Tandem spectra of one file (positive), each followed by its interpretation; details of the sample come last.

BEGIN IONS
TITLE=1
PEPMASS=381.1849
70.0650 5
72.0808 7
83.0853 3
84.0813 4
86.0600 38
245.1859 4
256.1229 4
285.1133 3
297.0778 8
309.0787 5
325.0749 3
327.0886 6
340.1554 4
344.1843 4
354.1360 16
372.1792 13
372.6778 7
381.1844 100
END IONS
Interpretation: By mass alone: 86.0600 C4H8NO+, 84.0813 C5H10N+, 83.0853 C6H11+, 72.0808 C4H10N+, 70.0650 C4H8N+. Retention 3.8 min.

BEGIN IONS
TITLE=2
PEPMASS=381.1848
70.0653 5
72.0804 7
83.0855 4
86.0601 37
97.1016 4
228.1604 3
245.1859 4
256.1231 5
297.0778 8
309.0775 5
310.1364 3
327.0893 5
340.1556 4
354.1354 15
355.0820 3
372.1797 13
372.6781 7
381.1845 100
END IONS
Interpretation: By mass alone: 97.1016 C7H13+, 86.0601 C4H8NO+, 83.0855 C6H11+, 72.0804 C4H10N+, 70.0653 C4H8N+. Retention 4.0 min.

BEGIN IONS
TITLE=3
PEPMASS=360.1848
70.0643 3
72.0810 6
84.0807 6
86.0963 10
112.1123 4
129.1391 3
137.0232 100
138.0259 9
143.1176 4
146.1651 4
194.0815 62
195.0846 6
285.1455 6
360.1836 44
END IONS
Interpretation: By mass alone: 86.0963 C5H12N+, 84.0807 C5H10N+, 72.0810 C4H10N+. Retention 2.4 min.

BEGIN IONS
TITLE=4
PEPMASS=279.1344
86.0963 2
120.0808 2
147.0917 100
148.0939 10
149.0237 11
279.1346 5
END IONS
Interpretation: Likely alpha-ribazole, Cc1cc2ncn(C3OC(CO)C(O)C3O)c2cc1C (C14H18N2O4, [M+H]+). Likely class: Nucleoside and nucleotide analogues. Estimated probability 0.80. Retention 2.5 min.
Candidates for C14H18N2O4 [M+H]+, with the chance of each: 80% alpha-ribazole, Cc1cc2ncn(C3OC(CO)C(O)C3O)c2cc1C | 20% not listed
Peaks: m/z 279.1346 C14H19N2O4+ (precursor) | m/z 149.0237 C8H5O3+ | m/z 147.0917 C9H11N2+ (piece *n1cnc2cc(C)c(C)cc21)

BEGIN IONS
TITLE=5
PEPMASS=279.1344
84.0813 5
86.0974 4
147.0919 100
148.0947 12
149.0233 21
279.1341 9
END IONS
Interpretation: Likely alpha-ribazole, Cc1cc2ncn(C3OC(CO)C(O)C3O)c2cc1C (C14H18N2O4, [M+H]+). Estimated probability 0.80. Retention 2.0 min.
Candidates for C14H18N2O4 [M+H]+, with the chance of each: 80% alpha-ribazole, Cc1cc2ncn(C3OC(CO)C(O)C3O)c2cc1C | 20% not listed
Peaks: m/z 279.1341 C14H19N2O4+ (precursor) | m/z 149.0233 C8H5O3+ | m/z 147.0919 C9H11N2+ (piece *n1cnc2cc(C)c(C)cc21) | m/z 84.0813 C5H10N+

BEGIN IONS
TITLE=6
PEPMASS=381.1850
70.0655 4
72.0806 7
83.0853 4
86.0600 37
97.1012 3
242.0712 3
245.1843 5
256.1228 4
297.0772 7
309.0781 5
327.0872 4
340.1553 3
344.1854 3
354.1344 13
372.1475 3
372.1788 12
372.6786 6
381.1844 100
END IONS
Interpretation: By mass alone: 97.1012 C7H13+, 86.0600 C4H8NO+, 83.0853 C6H11+, 72.0806 C4H10N+, 70.0655 C4H8N+. Retention 3.5 min.

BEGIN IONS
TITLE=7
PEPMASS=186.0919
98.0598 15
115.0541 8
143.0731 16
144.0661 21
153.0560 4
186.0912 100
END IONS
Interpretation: Likely formula C12H11NO ([M+H]+, ion C12H12NO+). This scan alone may not settle the call. Estimated probability 0.83. Retention 4.1 min.
Peaks: m/z 186.0912 C12H12NO+ (precursor) | m/z 143.0731 C10H9N+• | m/z 115.0541 C9H7+ (C3H5NO lost) | m/z 98.0598 C5H8NO+ (C7H4 lost)

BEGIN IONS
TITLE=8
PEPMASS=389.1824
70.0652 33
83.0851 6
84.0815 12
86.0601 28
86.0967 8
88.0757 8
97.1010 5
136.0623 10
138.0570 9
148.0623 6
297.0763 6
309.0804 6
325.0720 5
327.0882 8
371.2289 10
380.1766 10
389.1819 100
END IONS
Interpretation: By mass alone: 148.0623 C6H6N5+, 136.0623 C5H6N5+, 97.1010 C7H13+, 88.0757 C4H10NO+, 86.0967 C5H12N+, 86.0601 C4H8NO+, 83.0851 C6H11+, 70.0652 C4H8N+. Possible markers: 136.0623 (protonated adenine), 86.0967 (leucine or isoleucine immonium), 70.0652 (proline immonium). Retention 3.9 min.

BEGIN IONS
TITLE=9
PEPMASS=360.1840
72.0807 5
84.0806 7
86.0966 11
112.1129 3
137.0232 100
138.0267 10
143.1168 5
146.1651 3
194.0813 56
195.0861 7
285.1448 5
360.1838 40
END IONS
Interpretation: By mass alone: 86.0966 C5H12N+, 84.0806 C5H10N+. Tentative formulas, best first: C17H30NO5S+ (score 0.39, explains 65%). Retention 2.4 min.

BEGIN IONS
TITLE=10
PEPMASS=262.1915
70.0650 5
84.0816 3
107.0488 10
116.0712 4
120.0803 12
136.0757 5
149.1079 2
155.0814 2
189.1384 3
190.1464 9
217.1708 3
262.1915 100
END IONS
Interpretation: Mass differences fit CH3NO to 217.1708. Tentative formulas, best first: C15H24N3O+ (score 0.85, explains 72%). Top candidate: [M+H]+ of C15H23N3O. Under C15H24N3O+: fragments: 217.1708 C14H21N2+, 189.1384 C12H17N2+, 149.1079 C9H13N2+, 136.0757 C8H10NO+, 120.0803 C8H10N+, 107.0488 C7H7O+, 84.0816 C5H10N+, 70.0650 C4H8N+. Retention 1.7 min.

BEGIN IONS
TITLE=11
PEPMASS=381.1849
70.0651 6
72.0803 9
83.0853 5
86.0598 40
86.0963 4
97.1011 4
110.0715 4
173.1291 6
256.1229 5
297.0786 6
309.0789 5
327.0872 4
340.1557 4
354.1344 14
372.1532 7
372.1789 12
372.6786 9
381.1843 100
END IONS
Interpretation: By mass alone: 110.0715 C5H8N3+, 97.1011 C7H13+, 86.0963 C5H12N+, 86.0598 C4H8NO+, 83.0853 C6H11+, 72.0803 C4H10N+, 70.0651 C4H8N+. Retention 3.0 min.

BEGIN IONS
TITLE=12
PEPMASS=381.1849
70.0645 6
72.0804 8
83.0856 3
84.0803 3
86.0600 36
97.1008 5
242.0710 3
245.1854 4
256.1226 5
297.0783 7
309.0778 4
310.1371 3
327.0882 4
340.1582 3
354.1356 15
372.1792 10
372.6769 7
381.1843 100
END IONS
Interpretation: By mass alone: 97.1008 C7H13+, 86.0600 C4H8NO+, 84.0803 C5H10N+, 83.0856 C6H11+, 72.0804 C4H10N+. Retention 3.5 min.

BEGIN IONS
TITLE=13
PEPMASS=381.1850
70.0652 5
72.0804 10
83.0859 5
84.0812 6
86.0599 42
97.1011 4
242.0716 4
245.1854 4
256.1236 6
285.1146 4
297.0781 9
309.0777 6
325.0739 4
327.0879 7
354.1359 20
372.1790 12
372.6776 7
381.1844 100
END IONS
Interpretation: By mass alone: 97.1011 C7H13+, 86.0599 C4H8NO+, 84.0812 C5H10N+, 83.0859 C6H11+, 72.0804 C4H10N+, 70.0652 C4H8N+. Retention 3.7 min.

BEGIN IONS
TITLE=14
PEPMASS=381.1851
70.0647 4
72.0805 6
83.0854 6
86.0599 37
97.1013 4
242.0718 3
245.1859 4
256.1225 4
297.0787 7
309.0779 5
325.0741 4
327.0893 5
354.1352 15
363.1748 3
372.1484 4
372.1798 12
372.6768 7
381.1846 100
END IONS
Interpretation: By mass alone: 97.1013 C7H13+, 86.0599 C4H8NO+, 83.0854 C6H11+, 72.0805 C4H10N+, 70.0647 C4H8N+. Retention 3.8 min.

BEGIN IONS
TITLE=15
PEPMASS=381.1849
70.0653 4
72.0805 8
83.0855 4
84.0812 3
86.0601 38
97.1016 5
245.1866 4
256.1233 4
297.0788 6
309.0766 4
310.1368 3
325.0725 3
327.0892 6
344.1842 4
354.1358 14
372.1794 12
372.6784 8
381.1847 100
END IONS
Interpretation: By mass alone: 97.1016 C7H13+, 86.0601 C4H8NO+, 84.0812 C5H10N+, 83.0855 C6H11+, 72.0805 C4H10N+, 70.0653 C4H8N+. Retention 3.5 min.

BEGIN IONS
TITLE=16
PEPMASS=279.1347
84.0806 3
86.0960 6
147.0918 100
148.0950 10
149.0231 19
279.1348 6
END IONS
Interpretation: Likely alpha-ribazole, Cc1cc2ncn(C3OC(CO)C(O)C3O)c2cc1C (C14H18N2O4, [M+H]+). Likely class: Nucleoside and nucleotide analogues. Estimated probability 0.80. Retention 2.3 min.
Candidates for C14H18N2O4 [M+H]+, with the chance of each: 80% alpha-ribazole, Cc1cc2ncn(C3OC(CO)C(O)C3O)c2cc1C | 20% not listed
Peaks: m/z 279.1348 C14H19N2O4+ (precursor) | m/z 149.0231 C8H5O3+ | m/z 147.0918 C9H11N2+ (piece *n1cnc2cc(C)c(C)cc21) | m/z 86.0960 C5H12N+

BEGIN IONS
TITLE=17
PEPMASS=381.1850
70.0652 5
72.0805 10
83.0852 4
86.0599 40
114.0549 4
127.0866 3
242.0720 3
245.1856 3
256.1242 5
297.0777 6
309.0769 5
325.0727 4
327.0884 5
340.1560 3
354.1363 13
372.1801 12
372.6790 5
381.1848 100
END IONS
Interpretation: By mass alone: 127.0866 C6H11N2O+, 114.0549 C5H8NO2+, 86.0599 C4H8NO+, 83.0852 C6H11+, 72.0805 C4H10N+, 70.0652 C4H8N+. Retention 3.3 min.

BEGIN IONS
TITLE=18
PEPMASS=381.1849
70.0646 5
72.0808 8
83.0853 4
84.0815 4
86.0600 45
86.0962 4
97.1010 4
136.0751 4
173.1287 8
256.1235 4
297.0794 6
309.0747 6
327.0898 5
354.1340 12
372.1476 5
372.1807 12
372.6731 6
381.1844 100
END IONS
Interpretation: By mass alone: 173.1287 C8H17N2O2+, 97.1010 C7H13+, 86.0962 C5H12N+, 86.0600 C4H8NO+, 83.0853 C6H11+, 72.0808 C4H10N+. Retention 3.0 min.

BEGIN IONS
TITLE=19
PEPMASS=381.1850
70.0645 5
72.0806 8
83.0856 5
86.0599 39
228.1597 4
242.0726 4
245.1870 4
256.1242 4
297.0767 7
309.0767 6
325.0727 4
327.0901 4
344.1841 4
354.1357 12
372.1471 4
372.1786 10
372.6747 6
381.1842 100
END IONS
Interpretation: By mass alone: 86.0599 C4H8NO+, 83.0856 C6H11+, 72.0806 C4H10N+. Retention 3.3 min.

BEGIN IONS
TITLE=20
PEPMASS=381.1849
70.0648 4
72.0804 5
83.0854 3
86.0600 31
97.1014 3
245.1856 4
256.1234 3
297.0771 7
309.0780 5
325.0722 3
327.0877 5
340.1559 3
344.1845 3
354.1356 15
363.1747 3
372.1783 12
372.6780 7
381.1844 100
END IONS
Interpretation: By mass alone: 97.1014 C7H13+, 86.0600 C4H8NO+, 83.0854 C6H11+, 72.0804 C4H10N+, 70.0648 C4H8N+. Retention 4.0 min.

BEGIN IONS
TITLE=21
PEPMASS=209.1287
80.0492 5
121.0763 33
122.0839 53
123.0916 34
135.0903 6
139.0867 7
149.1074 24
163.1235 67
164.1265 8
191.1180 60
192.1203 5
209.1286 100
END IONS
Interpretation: Best ion formula, uncertain: C11H17N2O2+. This spectrum alone may not be enough to confirm it. Estimated probability 0.64. Retention 4.0 min.
Peaks: m/z 209.1286 C11H17N2O2+ (precursor) | m/z 191.1180 C11H15N2O+ (H2O lost) | m/z 163.1235 C10H15N2+ (CH2O2 lost) | m/z 149.1074 C9H13N2+ (C2H4O2 lost) | m/z 139.0867 C7H11N2O+ (C4H6O lost) | m/z 123.0916 C7H11N2+ (C4H6O2 lost) | m/z 122.0839 C7H10N2+• | m/z 121.0763 C7H9N2+ (C4H8O2 lost) | m/z 80.0492 C5H6N+

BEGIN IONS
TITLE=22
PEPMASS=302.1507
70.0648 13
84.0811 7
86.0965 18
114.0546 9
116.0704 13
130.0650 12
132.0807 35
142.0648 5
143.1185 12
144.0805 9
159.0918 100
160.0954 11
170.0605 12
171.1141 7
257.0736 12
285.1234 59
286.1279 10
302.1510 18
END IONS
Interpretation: [M+H]+ of C16H19N3O3; probably trp-pro, NC(Cc1c[nH]c2ccccc12)C(=O)N1CCCC1C(=O)O or a near isomer. Likely class: Carboxylic acids and derivatives. Estimated probability 0.83. Retention 4.0 min.
Candidates for C16H19N3O3 [M+H]+, with the chance of each: 83% trp-pro, NC(Cc1c[nH]c2ccccc12)C(=O)N1CCCC1C(=O)O | 17% not listed
Peaks: m/z 302.1510 C16H20N3O3+ (precursor) | m/z 285.1234 C16H17N2O3+ (NH3 lost) | m/z 170.0605 C11H8NO+ | m/z 159.0918 C10H11N2+ | m/z 144.0805 C10H10N+ | m/z 143.1185 C7H15N2O+ | m/z 142.0648 C10H8N+ | m/z 132.0807 C9H10N+ | m/z 130.0650 C9H8N+ | m/z 116.0704 C5H10NO2+ | m/z 114.0546 C5H8NO2+ | m/z 86.0965 C5H12N+ | m/z 84.0811 C5H10N+ | m/z 70.0648 C4H8N+

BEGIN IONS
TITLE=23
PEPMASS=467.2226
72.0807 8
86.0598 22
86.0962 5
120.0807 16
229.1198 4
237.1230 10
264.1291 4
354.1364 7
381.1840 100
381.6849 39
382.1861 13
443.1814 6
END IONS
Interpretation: By mass alone: 120.0807 C8H10N+, 86.0598 C4H8NO+, 72.0807 C4H10N+. Possible markers: 120.0807 (phenylalanine immonium). Retention 3.9 min.

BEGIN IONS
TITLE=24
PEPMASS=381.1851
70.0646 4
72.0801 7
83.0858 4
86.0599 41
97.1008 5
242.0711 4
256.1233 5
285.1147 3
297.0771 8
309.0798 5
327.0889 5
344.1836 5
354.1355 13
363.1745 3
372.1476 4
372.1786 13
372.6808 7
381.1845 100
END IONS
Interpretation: By mass alone: 97.1008 C7H13+, 86.0599 C4H8NO+, 83.0858 C6H11+. Retention 3.2 min.

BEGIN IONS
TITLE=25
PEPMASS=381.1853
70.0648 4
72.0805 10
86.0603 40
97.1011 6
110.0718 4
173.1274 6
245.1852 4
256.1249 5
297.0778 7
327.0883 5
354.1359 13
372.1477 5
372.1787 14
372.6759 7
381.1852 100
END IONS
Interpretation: By mass alone: 110.0718 C5H8N3+, 97.1011 C7H13+, 86.0603 C4H8NO+, 72.0805 C4H10N+, 70.0648 C4H8N+. Retention 3.0 min.

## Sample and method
Organism or sample type: Burkholderia cenocepacia
Acquired on: impact II
Preparation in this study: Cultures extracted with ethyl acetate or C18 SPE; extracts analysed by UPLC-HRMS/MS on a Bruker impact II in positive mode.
Medium: synthetic CF sputum medium (SCFM2)
Method: positive mode, impact II
Genotype: wild type
Strain: K56-2
Project: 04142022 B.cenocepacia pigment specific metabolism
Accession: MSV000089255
